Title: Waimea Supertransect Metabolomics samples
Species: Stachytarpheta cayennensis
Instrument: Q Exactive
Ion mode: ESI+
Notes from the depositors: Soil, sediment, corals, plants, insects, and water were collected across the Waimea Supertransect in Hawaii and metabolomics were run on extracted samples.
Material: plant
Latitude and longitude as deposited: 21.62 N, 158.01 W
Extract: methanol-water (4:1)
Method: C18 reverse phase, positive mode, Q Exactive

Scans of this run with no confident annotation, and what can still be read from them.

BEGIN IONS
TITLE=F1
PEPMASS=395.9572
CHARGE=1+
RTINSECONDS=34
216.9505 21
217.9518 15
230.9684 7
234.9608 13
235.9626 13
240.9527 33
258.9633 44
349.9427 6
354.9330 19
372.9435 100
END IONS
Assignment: Likely inorganic or metal-containing ion.

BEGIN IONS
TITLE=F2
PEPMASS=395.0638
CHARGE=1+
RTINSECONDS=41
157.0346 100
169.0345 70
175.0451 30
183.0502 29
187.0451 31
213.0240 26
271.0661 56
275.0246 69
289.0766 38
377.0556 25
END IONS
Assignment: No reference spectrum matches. Formula: undetermined.

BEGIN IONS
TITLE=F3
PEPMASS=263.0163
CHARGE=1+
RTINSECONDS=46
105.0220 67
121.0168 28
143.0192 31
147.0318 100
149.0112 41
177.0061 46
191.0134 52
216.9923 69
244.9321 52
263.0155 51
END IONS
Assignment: Best ion formula, uncertain: C7H12KO8+. This ion alone may not settle the call. Some main peaks are unassigned, so the spectrum may be mixed.

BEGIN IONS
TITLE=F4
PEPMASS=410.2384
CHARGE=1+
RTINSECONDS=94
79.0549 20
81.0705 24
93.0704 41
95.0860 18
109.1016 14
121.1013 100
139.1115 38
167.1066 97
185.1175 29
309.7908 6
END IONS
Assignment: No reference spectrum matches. Ranked ion formulas (unconfirmed): C18H36NO9+, score 0.88. The first would be C18H32O9 as [M+NH4]+. Under C18H36NO9+: assigned ions: 167.1066 C10H15O2+, 121.1013 C9H13+.

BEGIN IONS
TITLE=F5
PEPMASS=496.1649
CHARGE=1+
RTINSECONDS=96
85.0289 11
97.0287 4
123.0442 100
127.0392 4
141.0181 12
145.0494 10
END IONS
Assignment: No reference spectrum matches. Ranked ion formulas (unconfirmed): C19H30NO14+, score 0.63. Under C19H30NO14+: fragment formulas: 145.0494 C6H9O4+, 141.0181 C6H5O4+, 127.0392 C6H7O3+, 123.0442 C7H7O2+, 85.0289 C4H5O2+.

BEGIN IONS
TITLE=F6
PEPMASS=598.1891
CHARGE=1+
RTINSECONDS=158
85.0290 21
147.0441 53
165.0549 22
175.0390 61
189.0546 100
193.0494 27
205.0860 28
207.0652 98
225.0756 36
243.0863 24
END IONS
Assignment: Fragment formulas: 207.0652 C11H11O4+, 189.0546 C11H9O3+, 175.0390 C10H7O3+, 147.0441 C9H7O2+. Best ion formula, uncertain: C28H33NNaO12+.

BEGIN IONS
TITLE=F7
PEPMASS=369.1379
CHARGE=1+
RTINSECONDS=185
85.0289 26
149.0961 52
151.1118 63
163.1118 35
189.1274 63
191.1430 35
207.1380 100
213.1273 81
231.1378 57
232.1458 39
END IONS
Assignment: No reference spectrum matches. Ranked ion formulas (unconfirmed): C20H27Cl2O2+, score 0.08. By mass alone: 163.1118 C11H15O+, 151.1118 C10H15O+, 149.0961 C10H13O+, 85.0289 C4H5O2+.

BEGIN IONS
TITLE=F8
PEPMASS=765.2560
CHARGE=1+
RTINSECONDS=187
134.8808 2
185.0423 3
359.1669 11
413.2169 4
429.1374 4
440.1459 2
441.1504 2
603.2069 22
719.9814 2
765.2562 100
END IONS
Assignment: Main product ions: 429.1374 C17H26NaO11+, 413.2169 C21H33O8+, 359.1669 C15H28NaO8+. [M+Na]+ of C34H46O18; a weak lead is Eleutheroside E, COc1cc(C2OCC3C(c4cc(OC)c(OC5OC(CO)C(O)C(O)C5O)c(OC)c4)OCC23)cc(OC)c1OC1OC(CO)C(O)C(O)C1O or something close to it. Class: Lignan glycosides.
Chance of each structure for C34H46O18 [M+Na]+: 63% Eleutheroside E, COc1cc(C2OCC3C(c4cc(OC)c(OC5OC(CO)C(O)C(O)C5O)c(OC)c4)OCC23)cc(OC)c1OC1OC(CO)C(O)C(O)C1O; 3% COc1cc(C2OCC3C(c4ccc(OC)c(OC5OC(CO)C(O)C(O)C5O)c4OC)OCC23)cc(OC)c1OC1OC(CO)C(O)C(O)C1O; 3% COc1cc(C2OCC3C(c4cc(OC)c(OC5OC(CO)C(O)C(O)C5O)c(OC)c4)OCC23)cc(CO)c1OC1OC(CO)C(O)C(O)C1O; 31% something else
